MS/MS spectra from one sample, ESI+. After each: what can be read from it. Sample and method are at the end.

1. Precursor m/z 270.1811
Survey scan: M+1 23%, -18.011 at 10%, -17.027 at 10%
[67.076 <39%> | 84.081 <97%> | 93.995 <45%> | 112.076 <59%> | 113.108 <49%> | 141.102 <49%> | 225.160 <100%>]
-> Best ion formula, uncertain: C13H24N3O3+. Likely class: Carboxylic acids and derivatives. Eluted at 10.6 min. Collision energy 50.
Peak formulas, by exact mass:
  m/z 84.081 C5H10N+ (C8H14N2O3 lost)
  m/z 112.076 C6H10NO+ (C7H14N2O2 lost)
  m/z 141.102 C7H13N2O+ (C6H11NO2 lost)
  m/z 225.160 C12H21N2O2+ (CH3NO lost)

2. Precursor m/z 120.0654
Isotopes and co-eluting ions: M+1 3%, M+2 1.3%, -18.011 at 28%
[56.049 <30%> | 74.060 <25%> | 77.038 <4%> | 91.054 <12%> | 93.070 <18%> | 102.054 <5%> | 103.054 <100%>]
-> Ion formula C4H10NO3+; adduct and structure open. Eluted at 10.6 min. Collision energy 50.

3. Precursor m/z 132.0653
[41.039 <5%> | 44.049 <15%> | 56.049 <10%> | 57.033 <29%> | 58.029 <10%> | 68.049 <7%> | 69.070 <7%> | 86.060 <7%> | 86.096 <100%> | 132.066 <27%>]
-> Ion formula C5H10NO3+; adduct and structure open. Much of the strong signal is not assigned to this ion. The spectrum may be mixed. Eluted at 10.6 min. Collision energy 50.

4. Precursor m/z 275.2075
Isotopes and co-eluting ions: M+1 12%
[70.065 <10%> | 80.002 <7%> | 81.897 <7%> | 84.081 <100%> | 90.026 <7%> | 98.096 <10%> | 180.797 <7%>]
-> C12H27N4O3+; most likely C12H26N4O3 as [M+H]+. No structure assigned. Likely class: Carboxylic acids and derivatives. Eluted at 10.6 min. Collision energy 50.
Peak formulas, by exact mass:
  m/z 70.065 C4H8N+
  m/z 84.081 C5H10N+ (C7H17N3O3 lost)
  m/z 98.096 C6H12N+ (C6H15N3O3 lost)

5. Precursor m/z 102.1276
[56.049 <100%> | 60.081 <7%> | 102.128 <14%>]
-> Ion formula C6H16N+; adduct and structure open. The spectrum may be mixed. Eluted at 10.6 min. Collision energy 50.

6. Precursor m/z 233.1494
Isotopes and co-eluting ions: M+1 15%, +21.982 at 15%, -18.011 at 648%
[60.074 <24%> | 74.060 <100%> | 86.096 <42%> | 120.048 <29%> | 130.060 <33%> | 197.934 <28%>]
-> Best ion formula, uncertain: C10H21N2O4+. Eluted at 10.6 min. Collision energy 50.
Peak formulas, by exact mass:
  m/z 74.060 C3H8NO+ (C7H13NO3 lost)
  m/z 86.096 C5H12N+ (C5H9NO4 lost)

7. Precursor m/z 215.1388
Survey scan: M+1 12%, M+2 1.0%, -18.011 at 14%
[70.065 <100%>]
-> Best ion formula, uncertain: C10H19N2O3+. Likely class: Carboxylic acids and derivatives. Eluted at 10.6 min. Collision energy 50.
Peak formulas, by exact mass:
  m/z 70.065 C4H8N+ (C6H11NO3 lost)

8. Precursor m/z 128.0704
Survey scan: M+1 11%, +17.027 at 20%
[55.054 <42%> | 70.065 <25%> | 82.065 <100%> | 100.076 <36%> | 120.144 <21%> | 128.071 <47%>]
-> C6H10NO2+; most likely C6H9NO2 as [M+H]+. No structure assigned. Eluted at 10.6 min. Collision energy 50.
Peak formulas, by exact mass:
  m/z 55.054 C4H7+ (C2H3NO2 lost)
  m/z 70.065 C4H8N+ (C2H2O2 lost)
  m/z 82.065 C5H8N+ (CH2O2 lost)
  m/z 100.076 C5H10NO+ (CO lost)
  m/z 128.071 precursor

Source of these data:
Species: Escherichia coli
Acquired on: Thermo Orbitrap Exploris 240
This injection: dose: 4x MIC; strain: clinical isolate; material: culture supernatant; time: 4 h
Project: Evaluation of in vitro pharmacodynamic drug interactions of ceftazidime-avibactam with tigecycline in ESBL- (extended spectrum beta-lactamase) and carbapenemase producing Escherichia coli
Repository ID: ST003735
